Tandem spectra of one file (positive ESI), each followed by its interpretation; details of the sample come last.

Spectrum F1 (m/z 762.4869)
67.0546	6	C5H7+
73.0287	6	C3H5O2+
87.0441	5	C4H7O2+
89.0597	30	C4H9O2+
109.1012	8	C8H13+
133.0859	16
177.1121	3
199.1328	100	C11H19O3+
200.1361	4
229.1434	11	C12H21O4+
Result: Tentative composition C35H72NO16+. Confidence 0.57. Eluted at 4.5 min.

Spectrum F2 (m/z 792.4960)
79.0543	9	C6H7+
81.0337	11	C5H5O+
81.0700	8	C6H9+
87.0441	10	C4H7O2+
89.0597	49	C4H9O2+
121.1012	9	C9H13+
133.0859	24
229.1435	100	C12H21O4+
273.1694	16	C14H25O5+
317.1957	9	C16H29O6+
Result: Ion C36H74NO17+, likely [M+NH4]+ of C36H70O17; structure open. Confidence 0.83. Eluted at 4.5 min.
Candidates for C36H70O17 [M+NH4]+, with the chance of each: O=C(O)CCCCCCCCC(=O)OCCOCCOCCOCCOCCOCCOCCOCCOCCOCCOCCOCCOCCO (in silico) (0.10); something else (0.90)

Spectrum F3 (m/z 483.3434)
57.0339	8	C3H5O+
59.0496	100	C3H7O+
87.0441	6	C4H7O2+
89.0597	19
115.0754	4	C6H11O2+
117.0909	34	C6H13O2+
133.0858	9
143.1067	24	C8H15O2+
175.1331	8	C9H19O3+
412.2852	5	C26H38NO3+ (loss of H9NO3)
Result: Likely glycocholic acid, CC(CCC(=O)NCC(=O)O)C1CCC2C3C(O)CC4CC(O)CCC4(C)C3CC(O)C12C or a close isomer (C26H43NO6, [M+NH4]+). Confidence 0.73. Eluted at 4.5 min.
Candidates for C26H43NO6 [M+NH4]+, with the chance of each: glycocholic acid, CC(CCC(=O)NCC(=O)O)C1CCC2C3C(O)CC4CC(O)CCC4(C)C3CC(O)C12C (0.08); CC(CCC(=O)NCC(=O)O)C1CCC2C3(O)CCC4CC(O)CCC4(C)C3CC(O)C12C (0.05); something else (0.87)

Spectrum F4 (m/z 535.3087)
73.0287	3	C3H5O2+
73.0652	1	C4H9O+
80.0545	1
87.0441	3	C4H7O2+
89.0597	10	C4H9O2+
102.0675	2
133.0859	5
177.1120	2	C8H17O4+
419.2258	1	C18H36NaO9+
535.3087	100	C24H48NaO11+ (precursor)
Result: Tentatively CCCCCC(=O)OCCOCCOCCOCCOCCOCCOCCOCCOCCO (C24H48O11, [M+Na]+). Another ion of the same compound would help confirm this. Confidence 0.52. Eluted at 4.5 min.

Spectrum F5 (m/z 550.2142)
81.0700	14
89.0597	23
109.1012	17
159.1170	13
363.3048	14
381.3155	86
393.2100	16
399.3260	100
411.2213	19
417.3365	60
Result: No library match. No confident formula. Fragments with one fitting formula: 159.1170 C12H15+, 109.1012 C8H13+, 89.0597 C4H9O2+, 81.0700 C6H9+. Commonly read as 89.0597 (polyethylene glycol unit), though other structures fit. Eluted at 4.5 min.

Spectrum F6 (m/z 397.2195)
81.0701	5	C6H9+
89.0597	9	C4H9O2+
93.0700	4	C7H9+
95.0856	7	C7H11+
109.1015	6	C8H13+
128.0829	14
199.1329	4	C11H19O3+
277.1406	5	C14H22NaO4+
337.1619	15	C16H26NaO6+ (loss of C3H8O)
397.2208	100	C19H34NaO7+ (precursor)
Result: Tentative composition C19H34NaO7+. The call may need more than this one scan. Confidence 0.61. Eluted at 4.5 min.

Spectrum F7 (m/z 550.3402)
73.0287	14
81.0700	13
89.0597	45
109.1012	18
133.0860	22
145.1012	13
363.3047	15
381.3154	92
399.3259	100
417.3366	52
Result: Ion formula C27H52NO8S+; adduct and structure open. Eluted at 4.5 min.

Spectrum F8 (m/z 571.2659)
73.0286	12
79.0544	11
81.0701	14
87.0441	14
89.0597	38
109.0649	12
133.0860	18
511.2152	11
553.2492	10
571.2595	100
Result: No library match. Formula candidates: C33H40NaO7+ (score 0.18, explains 86%). Fragments with one fitting formula: 109.0649 C7H9O+, 89.0597 C4H9O2+, 87.0441 C4H7O2+, 81.0701 C6H9+, 79.0544 C6H7+, 73.0286 C3H5O2+. Commonly read as 89.0597 (polyethylene glycol unit), though other structures fit. Eluted at 4.5 min.

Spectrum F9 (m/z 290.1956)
71.0494	67	C4H7O+
81.0700	6	C6H9+
83.0856	9	C6H11+
93.0699	13	C7H9+
95.0855	61	C7H11+
107.0855	20	C8H11+
109.1012	9	C8H13+
135.1168	60	C10H15+
153.1274	100	C10H17O+
213.1485	24	C12H21O3+ (loss of C2H7NO2)
Result: Ion C14H28NO5+, likely [M+NH4]+ of C14H24O5; structure open. Confidence 0.83. Eluted at 4.6 min.

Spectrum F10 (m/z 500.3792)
57.0340	9	C3H5O+
59.0496	100	C3H7O+
115.0754	5	C6H11O2+
117.0910	39	C6H13O2+
175.1329	15	C9H19O3+
233.1747	5	C12H25O4+
Result: [M+NH4]+ of C24H50O9, probably PPG (8), CC(O)COC(C)COC(C)COC(C)COC(C)COC(C)COC(C)COC(C)CO. Likely class: Organooxygen compounds. Confidence 0.72. Eluted at 4.6 min.
Candidates for C24H50O9 [M+NH4]+, with the chance of each: PPG (8), CC(O)COC(C)COC(C)COC(C)COC(C)COC(C)COC(C)COC(C)CO (0.72); CC(O)COC(C)COC(C)COC(C)COCC(C)OCC(C)OCC(C)OCC(C)O (0.06); something else (0.22)

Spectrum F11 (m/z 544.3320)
73.0286	3
87.0441	4	C4H7O2+
89.0597	15	C4H9O2+
103.0389	12	C4H7O3+ from *CCOCC(=O)O
133.0859	8
143.1067	100	C8H15O2+ from *CCOC(=O)CCCCC
144.1101	3
243.1588	4	C13H23O4+
244.1623	4
Result: [M+NH4]+ of C24H46O12, probably CCCCCC(=O)OCCOCCOCCOCCOCCOCCOCCOCCOCC(=O)O. Likely class: Carboxylic acids and derivatives. Confidence 0.74. Eluted at 4.6 min.
Candidates for C24H46O12 [M+NH4]+, with the chance of each: CCCCCC(=O)OCCOCCOCCOCCOCCOCCOCCOCCOCC(=O)O (0.74); something else (0.26)

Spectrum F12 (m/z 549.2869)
73.0287	34	C3H5O2+
80.0546	16
87.0442	22	C4H7O2+
89.0598	100	C4H9O2+
102.0676	11
133.0859	46
177.1121	15	C8H17O4+
381.3159	18
399.3247	18
549.2852	76	C24H46NaO12+ (precursor)
Result: Tentatively CCCCCC(=O)OCCOCCOCCOCCOCCOCCOCCOCCOCC(=O)O (C24H46O12, [M+Na]+). Another ion of the same compound would help confirm this. Confidence 0.69. Eluted at 4.6 min.

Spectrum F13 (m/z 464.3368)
81.0699	29	C6H9+
85.0285	33	C4H5O2+
89.0597	22
95.0855	22	C7H11+
109.1012	42	C8H13+
261.1530	39
273.1848	22	C18H25O2+
393.2786	34	C27H37O2+ (loss of H9NO3)
411.2895	100	C27H39O3+ (loss of 2 H2O + NH3)
429.3003	60	C27H41O4+ (loss of H2O + NH3)
Result: Ion C27H46NO5+, likely [M+NH4]+ of C27H42O5; structure open. Confidence 0.88. Eluted at 4.6 min.

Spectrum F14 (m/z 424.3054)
235.1480	18
245.1534	19
253.1584	19
271.1689	30
317.2260	21
335.2365	50	C24H31O+ (loss of H11NO4)
353.2476	100	C24H33O2+ (loss of H9NO3)
354.2511	11
371.2581	36	C24H35O3+ (loss of 2 H2O + NH3)
389.2686	19	C24H37O4+ (loss of H2O + NH3)
Result: Tentatively 7-Ketodeoxycholic acid, CC(CCC(=O)O)C1CCC2C3C(=O)CC4CC(O)CCC4(C)C3CC(O)C12C (C24H38O5, [M+NH4]+). Confidence 0.67. Eluted at 4.6 min.
Candidates for C24H38O5 [M+NH4]+, with the chance of each: 7-Ketodeoxycholic acid, CC(CCC(=O)O)C1CCC2C3C(=O)CC4CC(O)CCC4(C)C3CC(O)C12C (0.67); something else (0.33)

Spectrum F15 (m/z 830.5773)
243.1376	10	C16H19O2+
245.1535	11	C16H21O2+
271.1689	19	C18H23O2+
317.2258	12	C24H29+
335.2365	35	C24H31O+
353.2476	100	C24H33O2+
354.2509	11
371.2580	39	C24H35O3+
389.2685	59	C24H37O4+
407.2791	34	C24H39O5+
Result: [2M+NH4]+ of C24H38O5; a weak lead is CC(CCC(=O)O)C1CCC2C3C(=O)C(O)C4CC(O)CCC4(C)C3CCC12C or something close to it. Another ion of the same compound would help confirm this. Confidence 0.65. Eluted at 4.6 min.

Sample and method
Organism: Homo sapiens
Instrument: Q Exactive
Study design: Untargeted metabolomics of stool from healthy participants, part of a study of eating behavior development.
Sample metadata: method: C18 RP-UHPLC, Q Exactive, positive mode; clinical group: healthy; extract: ethanol-water (9:1); material: stool
Data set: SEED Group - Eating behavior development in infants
